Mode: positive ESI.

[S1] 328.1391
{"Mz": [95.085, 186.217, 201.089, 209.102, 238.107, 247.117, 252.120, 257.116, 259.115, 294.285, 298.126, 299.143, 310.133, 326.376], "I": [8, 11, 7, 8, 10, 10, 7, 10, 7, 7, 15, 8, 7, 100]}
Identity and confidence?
Tentative composition C15H22NO7+. This spectrum alone may not be enough to confirm it. Much of the strong signal is not assigned to this ion. tR 5.5 min.

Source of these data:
Organism: Mus musculus
Mass spectrometer: maXis
Preparation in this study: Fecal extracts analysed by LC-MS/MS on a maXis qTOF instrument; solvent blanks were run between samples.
Sample metadata: treatment: antibiotics (ampicillin, vancomycin, neomycin, metronidazole) and bile acid gavage; material: feces; method: maXis qTOF, LC-MS/MS; time: before antibiotics
Dataset: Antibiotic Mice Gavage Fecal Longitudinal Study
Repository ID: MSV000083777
